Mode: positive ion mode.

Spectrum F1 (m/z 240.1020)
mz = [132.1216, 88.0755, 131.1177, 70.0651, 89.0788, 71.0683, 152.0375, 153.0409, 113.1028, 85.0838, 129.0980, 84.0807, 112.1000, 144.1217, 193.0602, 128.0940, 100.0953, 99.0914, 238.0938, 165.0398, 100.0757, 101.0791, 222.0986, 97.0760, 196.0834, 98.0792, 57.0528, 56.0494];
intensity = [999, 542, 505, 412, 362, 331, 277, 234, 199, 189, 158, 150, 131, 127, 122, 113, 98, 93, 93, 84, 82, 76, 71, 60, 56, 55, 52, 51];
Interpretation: Fragments with one fitting formula: 131.1177 C6H15N2O+, 100.0757 C5H10NO+, 99.0914 C5H11N2+, 97.0760 C5H9N2+, 88.0755 C4H10NO+, 84.0807 C5H10N+, 70.0651 C4H8N+, 56.0494 C3H6N+. No confident formula. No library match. The spectrum may be mixed. RT = 9.8 min CE 50.

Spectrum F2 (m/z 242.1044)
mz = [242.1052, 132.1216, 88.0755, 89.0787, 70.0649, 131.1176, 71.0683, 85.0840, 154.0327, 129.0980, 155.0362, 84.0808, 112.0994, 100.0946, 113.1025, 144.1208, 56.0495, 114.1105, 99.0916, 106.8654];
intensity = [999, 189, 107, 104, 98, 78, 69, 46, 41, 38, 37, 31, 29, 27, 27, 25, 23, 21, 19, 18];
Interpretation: Fragments with one fitting formula: 99.0916 C5H11N2+, 88.0755 C4H10NO+, 84.0808 C5H10N+, 70.0649 C4H8N+, 56.0495 C3H6N+. No confident formula. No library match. RT = 9.8 min CE 50.

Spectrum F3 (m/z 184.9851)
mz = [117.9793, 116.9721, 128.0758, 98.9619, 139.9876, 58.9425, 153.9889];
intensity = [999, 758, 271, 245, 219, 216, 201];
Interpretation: Likely inorganic or metal-containing ion. RT = 9.8 min CE 50.

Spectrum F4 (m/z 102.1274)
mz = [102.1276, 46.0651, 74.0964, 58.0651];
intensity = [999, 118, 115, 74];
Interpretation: Likely Triethylamine, CCN(CC)CC (C6H15N, [M+H]+). Likely class: Organonitrogen compounds. RT = 9.8 min CE 50.
Fragment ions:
m/z 102.1276 C6H16N+ (precursor)
m/z 74.0964 C4H12N+ (loss of C2H4)
m/z 58.0651 C3H8N+ (loss of C3H8)
m/z 46.0651 C2H8N+ (loss of C4H8)
Structure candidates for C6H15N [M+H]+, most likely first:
Triethylamine, CCN(CC)CC 71%
none of these 29%

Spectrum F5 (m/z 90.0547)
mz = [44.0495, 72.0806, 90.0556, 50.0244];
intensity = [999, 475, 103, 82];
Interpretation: Likely formula C3H7NO2 ([M+H]+, ion C3H8NO2+). RT = 9.8 min CE 50.
Fragment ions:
m/z 90.0556 C3H8NO2+ (precursor)
m/z 44.0495 C2H6N+ (loss of CH2O2)
Structure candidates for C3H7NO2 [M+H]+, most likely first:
Alanine, CC(N)C(=O)O 14%
none of these 86%

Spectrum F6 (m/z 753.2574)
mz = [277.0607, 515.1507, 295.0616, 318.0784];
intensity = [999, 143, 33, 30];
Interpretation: Candidate ion formulas, none certain: C40H41N4O9S+, score 0.10. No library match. RT = 9.8 min CE 50.

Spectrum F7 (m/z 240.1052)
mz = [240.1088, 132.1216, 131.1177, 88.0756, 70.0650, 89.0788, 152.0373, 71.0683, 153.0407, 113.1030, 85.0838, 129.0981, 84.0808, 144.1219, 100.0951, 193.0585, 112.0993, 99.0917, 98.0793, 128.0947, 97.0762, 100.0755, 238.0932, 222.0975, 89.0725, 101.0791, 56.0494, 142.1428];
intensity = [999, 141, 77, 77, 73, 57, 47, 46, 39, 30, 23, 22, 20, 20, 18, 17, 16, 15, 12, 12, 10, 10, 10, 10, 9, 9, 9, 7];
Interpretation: Fragments with one fitting formula: 100.0755 C5H10NO+, 88.0756 C4H10NO+, 84.0808 C5H10N+, 70.0650 C4H8N+, 56.0494 C3H6N+. No confident formula. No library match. The spectrum may be mixed. RT = 9.8 min CE 50.

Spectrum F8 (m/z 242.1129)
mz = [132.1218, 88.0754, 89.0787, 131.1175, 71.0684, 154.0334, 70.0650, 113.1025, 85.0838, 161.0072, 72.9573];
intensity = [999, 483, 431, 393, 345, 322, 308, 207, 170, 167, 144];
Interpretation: Fragments with one fitting formula: 131.1175 C6H15N2O+, 88.0754 C4H10NO+, 70.0650 C4H8N+. No confident formula. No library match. The spectrum may be mixed. RT = 9.8 min CE 50.

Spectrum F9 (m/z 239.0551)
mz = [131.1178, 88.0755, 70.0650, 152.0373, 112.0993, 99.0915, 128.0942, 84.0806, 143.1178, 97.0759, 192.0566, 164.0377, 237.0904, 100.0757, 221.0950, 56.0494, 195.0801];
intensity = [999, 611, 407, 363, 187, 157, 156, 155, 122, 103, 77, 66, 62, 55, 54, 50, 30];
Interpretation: Fragments with one fitting formula: 88.0755 C4H10NO+. No confident formula. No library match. The spectrum may be mixed. RT = 9.8 min CE 50.

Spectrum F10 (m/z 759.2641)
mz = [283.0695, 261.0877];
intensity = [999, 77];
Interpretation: Candidate ion formulas, none certain: C25H53NaO22P+, score 0.38. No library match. RT = 9.8 min CE 50.

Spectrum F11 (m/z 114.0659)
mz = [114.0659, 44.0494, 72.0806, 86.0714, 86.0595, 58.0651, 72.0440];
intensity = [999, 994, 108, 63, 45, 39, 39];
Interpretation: Likely Creatinine, CN1CC(=O)NC1=N (C4H7N3O, [M+H]+). Likely class: Carboxylic acids and derivatives. RT = 9.8 min CE 50.
Fragment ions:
m/z 114.0659 C4H8N3O+ (precursor)
m/z 86.0714 C3H8N3+ (loss of CO)
m/z 44.0494 C2H6N+ (loss of C2H2N2O)
Structure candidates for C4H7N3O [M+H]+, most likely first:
Creatinine, CN1CC(=O)NC1=N 87%
none of these 13%

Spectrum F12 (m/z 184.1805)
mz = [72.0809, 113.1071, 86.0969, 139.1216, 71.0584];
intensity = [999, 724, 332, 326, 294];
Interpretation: Likely formula C10H21N3 ([M+H]+, ion C10H22N3+). RT = 9.8 min CE 50.
Fragment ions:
m/z 113.1071 C6H13N2+ (loss of C4H9N)
m/z 86.0969 C5H12N+ (loss of C5H10N2)
m/z 72.0809 C4H10N+

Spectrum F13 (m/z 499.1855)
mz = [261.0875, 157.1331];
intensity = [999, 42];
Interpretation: Ion formula probably C16H36N4NaO8S2+. RT = 9.8 min CE 50.
Fragment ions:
m/z 157.1331 C8H17N2O+

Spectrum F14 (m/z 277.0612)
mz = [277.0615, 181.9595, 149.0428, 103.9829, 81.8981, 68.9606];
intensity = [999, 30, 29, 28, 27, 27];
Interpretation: The ion is C8H18KN2O4S+. This ion alone may not settle the call. RT = 9.8 min CE 50.

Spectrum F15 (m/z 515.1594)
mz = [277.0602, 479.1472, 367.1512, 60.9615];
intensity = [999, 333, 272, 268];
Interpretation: The ion is C16H36KN4O8S2+. This ion alone may not settle the call. RT = 9.8 min CE 50.

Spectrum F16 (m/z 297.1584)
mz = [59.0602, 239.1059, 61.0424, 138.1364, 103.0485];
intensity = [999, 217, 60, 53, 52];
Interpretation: Ion formula probably C18H21N2O2+. A better scan would help confirm this. RT = 9.8 min CE 50.
Fragment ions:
m/z 239.1059 C16H15O2+ (loss of C2H6N2)
m/z 59.0602 C2H7N2+

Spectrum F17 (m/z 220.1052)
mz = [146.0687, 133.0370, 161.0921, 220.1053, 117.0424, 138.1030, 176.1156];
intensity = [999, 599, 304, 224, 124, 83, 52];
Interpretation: Tentatively Hercynine, C[N+](C)(C)C(Cc1cnc[nH]1)C(=O)[O-] (C9H15N3O2, [M+Na]+). Likely class: Carboxylic acids and derivatives. RT = 9.8 min CE 50.
Fragment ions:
m/z 220.1053 C9H15N3NaO2+ (precursor)
m/z 176.1156 C8H15N3Na+ (loss of CO2)
m/z 146.0687 C6H9N3Na+ (loss of C3H6O2)
m/z 138.1030 C7H12N3+ (loss of C2H3NaO2)
m/z 133.0370 C5H6N2NaO+ (loss of C4H9NO)
m/z 117.0424 C5H6N2Na+
Structure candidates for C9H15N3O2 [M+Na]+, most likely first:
Hercynine, C[N+](C)(C)C(Cc1cnc[nH]1)C(=O)[O-] 58%
none of these 42%

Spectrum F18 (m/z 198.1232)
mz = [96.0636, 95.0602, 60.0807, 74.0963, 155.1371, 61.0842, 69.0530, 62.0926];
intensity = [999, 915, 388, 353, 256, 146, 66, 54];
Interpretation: Ion formula probably C9H16N3O2+. RT = 9.8 min CE 50.
Fragment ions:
m/z 95.0602 C5H7N2+
m/z 74.0963 C4H12N+
m/z 60.0807 C3H10N+
Structure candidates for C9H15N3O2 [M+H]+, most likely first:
Hercynine, C[N+](C)(C)C(Cc1cnc[nH]1)C(=O)[O-] 43%
none of these 57%

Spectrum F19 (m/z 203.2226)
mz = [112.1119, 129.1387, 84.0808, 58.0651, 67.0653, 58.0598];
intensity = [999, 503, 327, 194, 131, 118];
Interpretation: Best structure, with high confidence: Spermine, NCCCNCCCCNCCCN (C10H26N4, [M+H]+). Much of the strong signal is not assigned to this ion. RT = 9.8 min CE 50.

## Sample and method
Organism or sample type: Homo sapiens (uninfected)
Acquired on: Thermo Orbitrap Exploris 240
Dose: 41 µM
Time: 12 h
Material: red blood cells
Health: uninfected
Run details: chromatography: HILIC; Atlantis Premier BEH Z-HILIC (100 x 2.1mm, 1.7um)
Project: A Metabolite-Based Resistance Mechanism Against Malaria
